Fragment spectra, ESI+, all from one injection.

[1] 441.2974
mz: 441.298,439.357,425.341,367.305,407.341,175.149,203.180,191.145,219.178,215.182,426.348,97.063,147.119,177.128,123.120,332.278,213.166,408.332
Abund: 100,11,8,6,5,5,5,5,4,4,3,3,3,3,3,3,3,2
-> Tentative composition C26H42NaO4+. Retention 485 s.

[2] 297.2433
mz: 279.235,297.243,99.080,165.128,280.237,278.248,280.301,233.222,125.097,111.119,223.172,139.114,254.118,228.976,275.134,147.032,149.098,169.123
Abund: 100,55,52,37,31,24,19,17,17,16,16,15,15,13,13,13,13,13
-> Tentative composition C18H33O3+. Retention 495 s.

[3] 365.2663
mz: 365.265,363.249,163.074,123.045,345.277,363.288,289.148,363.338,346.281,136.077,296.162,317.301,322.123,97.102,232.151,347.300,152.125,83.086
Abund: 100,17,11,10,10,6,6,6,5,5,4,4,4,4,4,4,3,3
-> Small ions: 136.077 C8H10NO+, 97.102 C7H13+, 83.086 C6H11+. Commonly read as 136.077 (tyrosine immonium), though other structures fit. No formula scored well. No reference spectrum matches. Retention 496 s.

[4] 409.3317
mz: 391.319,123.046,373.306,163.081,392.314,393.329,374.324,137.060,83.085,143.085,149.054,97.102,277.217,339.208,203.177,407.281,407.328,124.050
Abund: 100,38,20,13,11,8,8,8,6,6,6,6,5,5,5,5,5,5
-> C25H45O4+; most likely C25H44O4 as [M+H]+. No structure assigned. Retention 484 s.

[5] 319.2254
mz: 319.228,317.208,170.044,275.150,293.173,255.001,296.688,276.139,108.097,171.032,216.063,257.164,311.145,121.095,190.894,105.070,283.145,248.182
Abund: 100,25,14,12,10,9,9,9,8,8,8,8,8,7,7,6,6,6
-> Tentative composition C20H31O3+. A better scan would help confirm this. Retention 489 s.

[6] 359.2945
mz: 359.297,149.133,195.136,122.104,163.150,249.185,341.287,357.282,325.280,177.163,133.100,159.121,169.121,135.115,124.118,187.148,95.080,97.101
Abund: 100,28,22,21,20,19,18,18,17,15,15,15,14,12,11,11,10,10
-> Ion formula C24H39O2+; adduct and structure open. Retention 484 s.

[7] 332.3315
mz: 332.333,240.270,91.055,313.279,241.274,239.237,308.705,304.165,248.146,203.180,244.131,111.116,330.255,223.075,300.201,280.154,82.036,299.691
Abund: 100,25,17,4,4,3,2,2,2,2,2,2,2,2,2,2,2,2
annotation: precursor,C16H34N+ loss of C7H8,C7H7+,-,-,-,-,-,-,C15H23+ loss of C8H19N,-,-,-,-,-,-,-,-
-> [M]+ of C23H42N; a weak lead is Benzyl-dimethyl-tetradecylammonium, CCCCCCCCCCCCCC[N+](C)(C)Cc1ccccc1 or something close to it. Class: Benzene and substituted derivatives. Estimated probability 0.61. Retention 494 s.
Ranked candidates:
Benzyl-dimethyl-tetradecylammonium, CCCCCCCCCCCCCC[N+](C)(C)Cc1ccccc1 as [M]+ (0.61)
Piptamine(antibiotic), CCCCCCCCCCCCCCCN(C)Cc1ccccc1 as [M+H]+ (0.05)
N-benzylhexadecan-1-amine, CCCCCCCCCCCCCCCCNCc1ccccc1 as [M+H]+ (0.04)
other (0.30)

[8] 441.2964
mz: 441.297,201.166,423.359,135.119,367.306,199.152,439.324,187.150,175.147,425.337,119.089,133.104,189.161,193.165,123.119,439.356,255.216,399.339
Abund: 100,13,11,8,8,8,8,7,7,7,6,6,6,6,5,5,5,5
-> Tentative composition C26H42NaO4+. This ion alone may not settle the call. Retention 488 s.

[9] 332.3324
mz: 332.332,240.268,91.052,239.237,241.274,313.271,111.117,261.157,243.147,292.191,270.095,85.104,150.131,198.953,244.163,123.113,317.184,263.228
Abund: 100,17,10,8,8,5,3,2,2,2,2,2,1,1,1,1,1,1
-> [M]+ of C23H42N; a weak lead is Benzyl-dimethyl-tetradecylammonium, CCCCCCCCCCCCCC[N+](C)(C)Cc1ccccc1 or something close to it. Retention 496 s.

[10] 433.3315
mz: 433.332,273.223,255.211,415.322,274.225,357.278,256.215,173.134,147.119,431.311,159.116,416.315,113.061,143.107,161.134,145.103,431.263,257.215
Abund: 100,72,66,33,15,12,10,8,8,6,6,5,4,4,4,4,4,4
annotation: precursor,C19H29O+ loss of C8H16O3,C19H27+ loss of C8H18O4,C27H43O3+ loss of H2O,-,-,-,C13H17+,-,-,-,-,C6H9O2+,C8H15O2+,C12H17+,-,-,-
-> Ion formula C27H45O4+; adduct and structure open. A better scan would help confirm this. Estimated probability 0.97. Retention 490 s.
Ranked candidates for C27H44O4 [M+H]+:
CC1COC(C2(O)OC3CC4C5CCC6CC(O)CCC6(C)C5CCC4(C)C3C2C)C1 (0.18)
CC1COC2(OC3CC4C5CCC6CC(O)CCC6(C)C5CCC4(C)C3C2C)C1CO (0.11)
CC1COC2(OC3CC4C5CCC6CC(O)CCC6(C)C5CCC4(C)C3C2C)C(O)C1 (0.05)
Barbourgenin, CC1C2C(CC3C4CCC5CC(O)CCC5(C)C4CCC32C)OC12CCC(CO)CO2 (0.04)
other (0.62)

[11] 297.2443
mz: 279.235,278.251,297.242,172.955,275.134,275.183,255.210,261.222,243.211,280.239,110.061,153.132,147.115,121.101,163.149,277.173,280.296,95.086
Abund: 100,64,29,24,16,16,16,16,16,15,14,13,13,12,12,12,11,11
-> Ion formula C18H33O3+; adduct and structure open. A better scan would help confirm this. Retention 492 s.

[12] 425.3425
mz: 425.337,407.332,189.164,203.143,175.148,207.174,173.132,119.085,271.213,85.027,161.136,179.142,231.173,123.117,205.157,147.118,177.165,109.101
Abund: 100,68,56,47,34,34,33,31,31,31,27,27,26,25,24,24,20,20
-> Precursor loses H2O to 407.332. Small ions: 147.118 C11H15+, 123.117 C9H15+, 109.101 C8H13+. No formula scored well. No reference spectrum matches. Retention 494 s.

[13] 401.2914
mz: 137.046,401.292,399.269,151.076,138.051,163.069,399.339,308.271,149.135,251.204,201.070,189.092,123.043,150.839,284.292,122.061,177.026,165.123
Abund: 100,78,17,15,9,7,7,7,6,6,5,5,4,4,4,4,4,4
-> Formula candidates: C23H37N4O2+ 0.57. The first would be C23H36N4O2 as [M+H]+. Assuming C23H37N4O2+: assigned ions: 308.271 C18H34N3O+, 201.070 C16H9+, 189.092 C12H13O2+, 151.076 C9H11O2+, 137.046 C5H5N4O+, 122.061 C7H8NO+. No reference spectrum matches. Retention 497 s.

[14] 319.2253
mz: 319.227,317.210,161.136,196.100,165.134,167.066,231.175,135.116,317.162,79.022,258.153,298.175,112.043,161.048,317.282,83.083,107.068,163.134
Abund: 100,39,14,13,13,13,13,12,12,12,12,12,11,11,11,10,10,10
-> Tentative composition C20H31O3+. A better scan would help confirm this. Retention 488 s.

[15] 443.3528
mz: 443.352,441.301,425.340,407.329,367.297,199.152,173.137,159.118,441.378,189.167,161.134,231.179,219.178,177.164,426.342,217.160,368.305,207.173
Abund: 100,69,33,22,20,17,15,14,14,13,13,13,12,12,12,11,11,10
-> Ion formula C29H47O3+; adduct and structure open. Retention 483 s.

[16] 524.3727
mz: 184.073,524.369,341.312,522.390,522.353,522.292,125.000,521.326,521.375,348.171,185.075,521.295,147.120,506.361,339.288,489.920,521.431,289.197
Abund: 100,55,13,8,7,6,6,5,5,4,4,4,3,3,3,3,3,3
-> No formula scored well. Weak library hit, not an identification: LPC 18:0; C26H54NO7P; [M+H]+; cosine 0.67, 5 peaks. Retention 496 s.

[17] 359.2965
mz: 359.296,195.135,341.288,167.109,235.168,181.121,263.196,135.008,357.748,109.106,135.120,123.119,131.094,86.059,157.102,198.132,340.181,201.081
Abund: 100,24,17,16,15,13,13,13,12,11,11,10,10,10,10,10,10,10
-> Tentative composition C24H39O2+. A better scan would help confirm this. Retention 486 s.

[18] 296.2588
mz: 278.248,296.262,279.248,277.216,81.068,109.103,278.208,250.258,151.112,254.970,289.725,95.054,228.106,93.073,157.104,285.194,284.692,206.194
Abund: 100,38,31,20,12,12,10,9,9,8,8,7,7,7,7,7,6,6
annotation: C18H32NO+ loss of H2O,precursor,-,-,-,-,-,-,C10H15O+ loss of C8H19NO,-,-,-,-,-,-,-,-,-
-> Tentative composition C18H34NO2+. Estimated probability 0.88. Retention 484 s.

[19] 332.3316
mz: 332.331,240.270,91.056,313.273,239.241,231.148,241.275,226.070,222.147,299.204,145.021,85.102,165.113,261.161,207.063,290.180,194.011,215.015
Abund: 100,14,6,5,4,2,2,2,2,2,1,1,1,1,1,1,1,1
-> [M]+ of C23H42N; a weak lead is Benzyl-dimethyl-tetradecylammonium, CCCCCCCCCCCCCC[N+](C)(C)Cc1ccccc1 or something close to it. Retention 497 s.

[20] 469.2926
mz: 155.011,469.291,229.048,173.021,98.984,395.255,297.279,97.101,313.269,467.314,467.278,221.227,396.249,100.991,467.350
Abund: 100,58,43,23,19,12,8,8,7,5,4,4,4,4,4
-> Small ions: 97.101 C7H13+. Formula candidates: C27H42NaO5+ 0.08. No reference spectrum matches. Retention 492 s.

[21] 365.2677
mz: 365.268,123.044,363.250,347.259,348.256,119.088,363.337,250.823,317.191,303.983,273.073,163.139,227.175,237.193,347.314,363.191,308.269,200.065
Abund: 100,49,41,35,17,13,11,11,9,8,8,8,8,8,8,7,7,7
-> Precursor loses H2O to 347.259. No formula scored well. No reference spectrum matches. Retention 484 s.

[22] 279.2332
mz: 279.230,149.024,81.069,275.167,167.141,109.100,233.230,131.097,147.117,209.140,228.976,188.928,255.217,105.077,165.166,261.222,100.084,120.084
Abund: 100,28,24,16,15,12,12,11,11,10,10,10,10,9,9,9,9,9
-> Small ions: 147.117 C11H15+, 81.069 C6H9+. No formula scored well. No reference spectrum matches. Retention 493 s.

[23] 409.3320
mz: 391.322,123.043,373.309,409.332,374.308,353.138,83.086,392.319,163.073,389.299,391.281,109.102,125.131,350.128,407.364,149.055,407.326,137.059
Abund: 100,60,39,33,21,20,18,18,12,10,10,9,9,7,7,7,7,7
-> Tentative composition C25H45O4+. Retention 487 s.

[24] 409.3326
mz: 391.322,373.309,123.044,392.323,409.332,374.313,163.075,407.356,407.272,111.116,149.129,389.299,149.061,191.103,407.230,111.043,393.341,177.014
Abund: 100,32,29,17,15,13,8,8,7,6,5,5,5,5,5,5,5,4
annotation: C25H43O3+ loss of H2O,-,-,-,precursor,-,-,-,-,C8H15+,-,-,C9H9O2+,-,-,-,-,-
-> Tentative composition C25H45O4+. A better scan would help confirm this. Estimated probability 0.84. Retention 486 s.

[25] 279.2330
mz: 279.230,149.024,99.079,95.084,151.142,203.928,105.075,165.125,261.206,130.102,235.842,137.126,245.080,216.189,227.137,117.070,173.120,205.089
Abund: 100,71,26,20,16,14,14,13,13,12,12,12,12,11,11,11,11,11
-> No formula scored well. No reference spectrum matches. Retention 494 s.

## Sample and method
Source: Mus musculus
Acquired on: maXis
Study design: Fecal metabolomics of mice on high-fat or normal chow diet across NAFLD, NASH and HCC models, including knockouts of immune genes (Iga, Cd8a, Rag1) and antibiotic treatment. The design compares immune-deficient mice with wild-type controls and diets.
Extract: ethanol-water (9:1)
Treatment: normal chow diet
Antibiotics: none
Time: 5 months
Health: FVB none
Material: feces
Strain: FVB
Method: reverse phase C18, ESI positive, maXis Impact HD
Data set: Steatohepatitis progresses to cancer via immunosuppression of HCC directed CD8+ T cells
